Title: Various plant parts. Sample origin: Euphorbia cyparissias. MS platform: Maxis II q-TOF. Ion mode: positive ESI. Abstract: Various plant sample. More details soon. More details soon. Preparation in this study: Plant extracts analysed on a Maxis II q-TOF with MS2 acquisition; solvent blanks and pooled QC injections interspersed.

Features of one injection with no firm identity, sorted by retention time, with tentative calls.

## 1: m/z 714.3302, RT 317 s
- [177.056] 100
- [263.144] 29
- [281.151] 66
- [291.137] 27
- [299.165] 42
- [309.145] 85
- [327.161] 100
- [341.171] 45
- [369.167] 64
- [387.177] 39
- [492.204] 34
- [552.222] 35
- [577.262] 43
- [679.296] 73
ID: Ion formula probably C34H52NO15+.
Fragment ions: 679.296 C34H47O14+ loss of H2O + NH3 | 577.262 C30H41O11+ | 552.222 C27H36O12+• | 387.177 C29H23O+ | 369.167 C29H21+ | 327.161 C20H23O4+ | 299.165 C19H23O3+ | 291.137 C20H19O2+ | 263.144 C19H19O+ | 177.056 C10H9O3+

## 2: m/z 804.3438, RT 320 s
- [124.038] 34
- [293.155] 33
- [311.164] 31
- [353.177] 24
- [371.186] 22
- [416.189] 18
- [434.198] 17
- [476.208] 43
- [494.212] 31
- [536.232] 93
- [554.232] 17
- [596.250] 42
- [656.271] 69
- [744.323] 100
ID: Likely formula C40H53NO16 ([M+H]+, ion C40H54NO16+).
Fragment ions: 744.323 C38H50NO14+ loss of C2H4O2 | 656.271 C34H42NO12+ | 554.232 C27H38O12+• | 536.232 C23H38NO13+ | 494.212 C25H34O10+• | 476.208 C28H30NO6+ | 434.198 C26H28NO5+ | 371.186 C22H27O5+ | 311.164 C20H23O3+ | 293.155 C20H21O2+ | 124.038 C6H6NO2+

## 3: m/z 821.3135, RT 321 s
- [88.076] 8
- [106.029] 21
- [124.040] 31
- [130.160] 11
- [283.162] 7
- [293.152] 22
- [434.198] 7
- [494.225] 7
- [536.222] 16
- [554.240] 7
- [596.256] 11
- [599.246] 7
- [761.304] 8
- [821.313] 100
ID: By mass alone: 130.160 C8H20N+, 124.040 C6H6NO2+, 88.076 C4H10NO+.

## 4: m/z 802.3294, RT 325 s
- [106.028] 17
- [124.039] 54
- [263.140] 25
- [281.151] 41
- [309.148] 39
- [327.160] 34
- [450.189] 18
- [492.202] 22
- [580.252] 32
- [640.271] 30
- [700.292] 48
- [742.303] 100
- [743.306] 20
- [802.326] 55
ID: Likely formula C40H51NO16 ([M+H]+, ion C40H52NO16+).
Fragment ions: 802.326 C40H52NO16+ (precursor) | 742.303 C38H48NO14+ loss of C2H4O2 | 700.292 C36H46NO13+ | 580.252 C32H38NO9+ | 492.202 C28H30NO7+ | 450.189 C26H28NO6+ | 327.160 C20H23O4+ | 309.148 C20H21O3+ | 124.039 C6H6NO2+ | 106.028 C6H4NO+

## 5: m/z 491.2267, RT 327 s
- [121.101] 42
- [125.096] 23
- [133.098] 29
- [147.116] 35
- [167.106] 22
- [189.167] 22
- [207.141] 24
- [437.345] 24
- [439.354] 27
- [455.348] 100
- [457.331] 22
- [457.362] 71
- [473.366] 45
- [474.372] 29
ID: Ion formula probably C26H35O9+. May be an in-source fragment. Some main peaks are unassigned, so the spectrum may be mixed.

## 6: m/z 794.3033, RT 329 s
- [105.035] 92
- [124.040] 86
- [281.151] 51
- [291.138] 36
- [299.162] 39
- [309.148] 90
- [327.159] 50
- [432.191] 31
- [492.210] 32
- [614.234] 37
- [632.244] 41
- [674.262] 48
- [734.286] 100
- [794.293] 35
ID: Ion formula probably C41H48NO15+.
Candidates for C41H47NO15 [M+H]+, with the chance of each: 20% Kansuinin d, C=C1C(OC(C)=O)C(OC(=O)c2ccccc2)C(OC(=O)c2cccnc2)C(C)(C)C2OC(O)(C(C)C2=O)C2(OC(C)=O)CC(C)C(OC(C)=O)C2C1OC(C)=O | 6% C=C1C(OC(C)=O)C(OC(=O)c2ccccc2)C(OOC(=O)c2cccnc2)C(C)(C)C2OC2C(C)C(=O)C2(OC(C)=O)CC(C)C(OC(C)=O)C2C1OC(C)=O | 74% something else
Fragment ions: 794.293 C41H48NO15+ (precursor) | 734.286 C39H44NO13+ loss of C2H4O2 | 674.262 C37H40NO11+ | 492.210 C21H34NO12+ | 432.191 C27H28O5+• | 327.159 C20H23O4+ | 309.148 C20H21O3+ | 299.162 C19H23O3+ | 291.138 C20H19O2+ | 124.040 C6H6NO2+ | 105.035 C7H5O+

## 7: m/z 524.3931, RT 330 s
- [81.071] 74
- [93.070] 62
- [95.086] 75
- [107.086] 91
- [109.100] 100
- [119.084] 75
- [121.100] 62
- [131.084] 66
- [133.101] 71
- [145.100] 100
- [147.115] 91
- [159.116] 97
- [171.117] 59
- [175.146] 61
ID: Likely formula C30H50O6 ([M+NH4]+, ion C30H54NO6+).
Fragment ions: 171.117 C13H15+ | 159.116 C12H15+ | 133.101 C10H13+ | 121.100 C9H13+ | 119.084 C9H11+ | 109.100 C8H13+ | 107.086 C8H11+ | 95.086 C7H11+ | 93.070 C7H9+ | 81.071 C6H9+

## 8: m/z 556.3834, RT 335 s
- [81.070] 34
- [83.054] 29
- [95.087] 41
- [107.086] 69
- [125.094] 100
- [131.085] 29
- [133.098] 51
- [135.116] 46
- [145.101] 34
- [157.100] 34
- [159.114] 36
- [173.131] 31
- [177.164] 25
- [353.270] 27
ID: Likely formula C30H50O8 ([M+NH4]+, ion C30H54NO8+).

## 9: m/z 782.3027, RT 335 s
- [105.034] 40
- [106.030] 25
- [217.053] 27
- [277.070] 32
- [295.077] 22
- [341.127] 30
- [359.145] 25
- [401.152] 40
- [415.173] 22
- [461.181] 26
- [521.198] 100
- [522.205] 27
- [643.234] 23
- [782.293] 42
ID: Ion formula probably C40H48NO15+. A better scan would help confirm this.
Fragment ions: 782.293 C40H48NO15+ (precursor) | 643.234 C33H39O13+ | 522.205 C33H30O6+• | 521.198 C26H33O11+ | 461.181 C24H29O9+ | 415.173 C23H27O7+ | 401.152 C29H21O2+ | 359.145 C27H19O+ | 341.127 C19H19NO5+• | 295.077 C21H11O2+ | 277.070 C14H13O6+ | 105.034 C7H5O+

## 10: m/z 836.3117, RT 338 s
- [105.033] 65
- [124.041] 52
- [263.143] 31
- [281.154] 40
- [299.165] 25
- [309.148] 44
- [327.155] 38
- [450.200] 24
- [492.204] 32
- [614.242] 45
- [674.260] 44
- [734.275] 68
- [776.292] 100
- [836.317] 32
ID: Neutral losses: C2H4O2 to 776.292, C6H10O5 to 674.260.

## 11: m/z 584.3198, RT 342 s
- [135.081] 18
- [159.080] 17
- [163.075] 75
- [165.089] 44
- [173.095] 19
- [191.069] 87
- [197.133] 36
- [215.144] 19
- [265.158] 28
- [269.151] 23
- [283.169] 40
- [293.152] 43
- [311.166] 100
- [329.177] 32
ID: Ranked ion formulas (unconfirmed): C31H47NNaO8+ 0.10.

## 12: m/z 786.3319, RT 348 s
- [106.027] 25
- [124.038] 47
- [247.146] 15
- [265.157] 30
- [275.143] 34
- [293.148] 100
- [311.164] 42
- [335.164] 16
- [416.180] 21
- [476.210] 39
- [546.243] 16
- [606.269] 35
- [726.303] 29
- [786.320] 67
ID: Ion formula probably C40H52NO15+.
Candidates for C40H51NO15 [M+H]+, with the chance of each: 38% Euphodendrophane F, (rel)-, CC(=O)OCC1=CC2C(OC(C)=O)C(C)(OC(C)=O)CC2(OC(C)=O)C(=O)C(C)C=CC(C)(C)C(OC(=O)c2cccnc2)C(OC(C)=O)C1OC(=O)C(C)C | 62% something else
Fragment ions: 606.269 C34H40NO9+ | 546.243 C21H40NO15+ | 335.164 C22H23O3+ | 311.164 C20H23O3+ | 275.143 C20H19O+ | 265.157 C19H21O+

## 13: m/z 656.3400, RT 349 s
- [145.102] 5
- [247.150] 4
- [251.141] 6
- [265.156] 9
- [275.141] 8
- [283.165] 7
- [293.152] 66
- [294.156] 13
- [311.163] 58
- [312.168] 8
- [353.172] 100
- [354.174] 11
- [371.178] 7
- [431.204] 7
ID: Ranked ion formulas (unconfirmed): C34H51NNaO10+ 0.09.

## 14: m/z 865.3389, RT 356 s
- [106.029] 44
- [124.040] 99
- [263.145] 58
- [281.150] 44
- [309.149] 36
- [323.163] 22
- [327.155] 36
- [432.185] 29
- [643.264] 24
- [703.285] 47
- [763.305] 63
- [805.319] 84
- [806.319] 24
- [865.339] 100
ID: Ion formula probably C44H53N2O16+.
Fragment ions: 865.339 C44H53N2O16+ (precursor) | 806.319 C43H50O15+• | 805.319 C42H49N2O14+ loss of C2H4O2 | 763.305 C40H47N2O13+ | 703.285 C38H43N2O11+ | 432.185 C19H30NO10+ | 327.155 C15H23N2O6+ | 323.163 C21H23O3+ | 309.149 C20H21O3+ | 281.150 C14H21N2O4+ | 263.145 C19H19O+ | 124.040 C6H6NO2+ | 106.029 C6H4NO+

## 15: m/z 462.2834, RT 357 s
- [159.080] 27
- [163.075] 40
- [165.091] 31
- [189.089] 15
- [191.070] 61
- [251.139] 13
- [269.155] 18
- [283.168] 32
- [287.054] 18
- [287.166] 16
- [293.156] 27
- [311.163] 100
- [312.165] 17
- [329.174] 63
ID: Ion formula probably C26H40NO6+.
Fragment ions: 329.174 C20H25O4+ | 287.166 C18H23O3+ | 283.168 C19H23O2+ | 269.155 C18H21O2+ | 191.070 C11H11O3+ | 165.091 C10H13O2+ | 163.075 C10H11O2+ | 159.080 C11H11O+

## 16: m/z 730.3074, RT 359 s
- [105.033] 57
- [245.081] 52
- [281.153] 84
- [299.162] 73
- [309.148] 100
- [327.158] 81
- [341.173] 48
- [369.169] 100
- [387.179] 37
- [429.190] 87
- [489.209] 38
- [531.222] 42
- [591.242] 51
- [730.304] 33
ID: [M+NH4]+ of C37H44O14; a weak lead is C=C1C(OC(=O)c2ccccc2)C(OC(C)=O)C(=O)C(C)(C)C=CC(C)C(=O)C2(OC(C)=O)CC(C)(OC(C)=O)C(OC(C)=O)C2C1OC(C)=O or something close to it. Likely class: Prenol lipids.
Fragment ions: 730.304 C37H48NO14+ (precursor) | 591.242 C30H39O12+ | 531.222 C28H35O10+ | 489.209 C26H33O9+ | 429.190 C24H29O7+ | 387.179 C22H27O6+ | 369.169 C22H25O5+ | 341.173 C21H25O4+ | 327.158 C20H23O4+ | 309.148 C20H21O3+ | 281.153 C19H21O2+ | 245.081 C14H13O4+ | 105.033 C7H5O+

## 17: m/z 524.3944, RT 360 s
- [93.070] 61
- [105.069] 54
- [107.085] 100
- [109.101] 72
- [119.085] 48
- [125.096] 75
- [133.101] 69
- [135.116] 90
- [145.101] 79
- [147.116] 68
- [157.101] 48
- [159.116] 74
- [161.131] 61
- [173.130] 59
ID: Likely formula C30H50O6 ([M+NH4]+, ion C30H54NO6+).
Fragment ions: 161.131 C12H17+ | 159.116 C12H15+ | 157.101 C12H13+ | 147.116 C11H15+ | 145.101 C11H13+ | 135.116 C10H15+ | 133.101 C10H13+ | 125.096 C8H13O+ | 119.085 C9H11+ | 109.101 C8H13+ | 107.085 C8H11+ | 105.069 C8H9+ | 93.070 C7H9+

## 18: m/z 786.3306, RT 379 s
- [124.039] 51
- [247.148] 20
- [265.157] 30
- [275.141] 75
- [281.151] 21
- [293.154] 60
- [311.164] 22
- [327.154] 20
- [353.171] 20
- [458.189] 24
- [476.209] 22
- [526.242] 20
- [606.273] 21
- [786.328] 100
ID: Ion formula probably C40H52NO15+.
Fragment ions: 786.328 C40H52NO15+ (precursor) | 526.242 C29H36NO8+ | 458.189 C17H32NO13+ | 311.164 C20H23O3+ | 293.154 C20H21O2+ | 275.141 C20H19O+ | 265.157 C19H21O+ | 247.148 C19H19+

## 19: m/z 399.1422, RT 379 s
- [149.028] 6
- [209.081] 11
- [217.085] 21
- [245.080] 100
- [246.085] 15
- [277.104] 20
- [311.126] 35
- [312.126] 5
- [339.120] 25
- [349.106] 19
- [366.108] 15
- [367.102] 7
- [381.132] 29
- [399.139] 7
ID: Likely formula C22H22O7 ([M+H]+, ion C22H23O7+).
Fragment ions: 399.139 C22H23O7+ (precursor) | 381.132 C22H21O6+ loss of H2O | 366.108 C21H18O6+• | 349.106 C21H17O5+ loss of CH6O2 | 339.120 C20H19O5+ loss of C2H4O2 | 311.126 C19H19O4+ loss of C3H4O3 | 245.080 C14H13O4+ | 217.085 C13H13O3+ | 209.081 C11H13O4+

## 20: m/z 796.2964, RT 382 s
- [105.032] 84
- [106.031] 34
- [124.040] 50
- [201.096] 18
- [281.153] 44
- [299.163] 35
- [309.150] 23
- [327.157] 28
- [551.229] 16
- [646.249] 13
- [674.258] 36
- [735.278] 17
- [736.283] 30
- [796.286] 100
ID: By mass alone: 124.040 C6H6NO2+.

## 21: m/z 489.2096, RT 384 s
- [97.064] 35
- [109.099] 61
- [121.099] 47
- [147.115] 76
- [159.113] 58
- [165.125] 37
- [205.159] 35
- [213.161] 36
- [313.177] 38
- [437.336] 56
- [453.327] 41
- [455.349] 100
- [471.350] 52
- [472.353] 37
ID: Neutral losses: C6H8O6 to 313.177.

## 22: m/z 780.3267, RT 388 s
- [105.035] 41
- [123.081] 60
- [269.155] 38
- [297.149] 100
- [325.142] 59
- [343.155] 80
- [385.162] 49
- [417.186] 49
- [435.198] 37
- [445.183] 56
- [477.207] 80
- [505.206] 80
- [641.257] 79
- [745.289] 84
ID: Neutral losses: H2O + NH3 to 745.289. By mass alone: 123.081 C8H11O+.

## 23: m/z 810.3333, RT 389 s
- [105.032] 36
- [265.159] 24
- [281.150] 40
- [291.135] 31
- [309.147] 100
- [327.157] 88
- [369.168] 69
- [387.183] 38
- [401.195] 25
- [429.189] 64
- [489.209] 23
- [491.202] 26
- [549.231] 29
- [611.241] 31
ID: Ion formula probably C42H52NO15+.
Fragment ions: 611.241 C32H37NO11+• | 549.231 C28H37O11+ | 491.202 C21H33NO12+• | 489.209 C26H33O9+ | 429.189 C24H29O7+ | 401.195 C23H29O6+ | 369.168 C22H25O5+ | 327.157 C20H23O4+ | 309.147 C20H21O3+ | 265.159 C19H21O+

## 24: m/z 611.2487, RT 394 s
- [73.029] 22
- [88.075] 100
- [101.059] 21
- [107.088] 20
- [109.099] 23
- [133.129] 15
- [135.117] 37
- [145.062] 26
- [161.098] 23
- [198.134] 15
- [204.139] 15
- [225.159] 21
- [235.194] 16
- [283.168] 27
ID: By mass alone: 135.117 C10H15+, 88.075 C4H10NO+, 73.029 C3H5O2+.

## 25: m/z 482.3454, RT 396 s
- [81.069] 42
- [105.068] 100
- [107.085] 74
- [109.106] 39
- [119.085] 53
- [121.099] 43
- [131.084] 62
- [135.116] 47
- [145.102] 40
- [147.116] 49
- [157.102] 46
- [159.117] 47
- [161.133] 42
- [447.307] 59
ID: Neutral losses: H2O + NH3 to 447.307. By mass alone: 161.133 C12H17+, 159.117 C12H15+, 157.102 C12H13+, 145.102 C11H13+, 119.085 C9H11+.

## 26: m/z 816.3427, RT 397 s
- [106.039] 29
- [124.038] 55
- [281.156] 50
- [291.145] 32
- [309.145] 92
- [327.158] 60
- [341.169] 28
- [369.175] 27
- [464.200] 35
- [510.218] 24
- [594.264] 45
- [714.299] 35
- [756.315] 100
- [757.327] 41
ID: Ion formula probably C41H54NO16+.
Fragment ions: 757.327 C39H51NO14+• | 714.299 C33H48NO16+ | 594.264 C30H42O12+• | 510.218 C21H36NO13+ | 464.200 C16H34NO14+ | 369.175 C15H29O10+ | 327.158 C20H23O4+ | 291.145 C13H23O7+

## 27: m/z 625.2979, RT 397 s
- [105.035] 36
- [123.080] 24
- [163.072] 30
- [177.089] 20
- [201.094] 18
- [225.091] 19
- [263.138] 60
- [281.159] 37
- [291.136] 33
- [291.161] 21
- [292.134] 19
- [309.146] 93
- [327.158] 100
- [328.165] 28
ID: Ion formula probably C35H45O10+. This ion alone may not settle the call.
Fragment ions: 328.165 C20H24O4+• | 327.158 C20H23O4+ | 309.146 C20H21O3+ | 291.161 C17H23O4+ | 291.136 C20H19O2+ | 281.159 C12H25O7+ | 225.091 C15H13O2+ | 123.080 C8H11O+

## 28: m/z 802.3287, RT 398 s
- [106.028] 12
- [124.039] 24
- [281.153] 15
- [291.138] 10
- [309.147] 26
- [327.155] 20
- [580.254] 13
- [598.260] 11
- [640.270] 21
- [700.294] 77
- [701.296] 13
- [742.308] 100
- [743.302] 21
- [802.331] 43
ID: Likely formula C40H51NO16 ([M+H]+, ion C40H52NO16+).
Fragment ions: 802.331 C40H52NO16+ (precursor) | 742.308 C38H48NO14+ loss of C2H4O2 | 700.294 C36H46NO13+ | 598.260 C29H42O13+• | 580.254 C32H38NO9+ | 309.147 C20H21O3+ | 291.138 C20H19O2+ | 281.153 C19H21O2+ | 124.039 C6H6NO2+ | 106.028 C6H4NO+

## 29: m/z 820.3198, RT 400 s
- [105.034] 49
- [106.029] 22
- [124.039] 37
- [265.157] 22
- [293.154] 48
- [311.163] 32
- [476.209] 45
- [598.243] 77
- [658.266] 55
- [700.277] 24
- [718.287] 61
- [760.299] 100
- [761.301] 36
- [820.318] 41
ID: Likely formula C43H49NO15 ([M+H]+, ion C43H50NO15+).
Fragment ions: 820.318 C43H50NO15+ (precursor) | 760.299 C41H46NO13+ loss of C2H4O2 | 718.287 C39H44NO12+ | 700.277 C39H42NO11+ | 658.266 C37H40NO10+ | 598.243 C35H36NO8+ | 311.163 C20H23O3+ | 293.154 C20H21O2+ | 265.157 C19H21O+ | 124.039 C6H6NO2+ | 106.029 C6H4NO+ | 105.034 C7H5O+
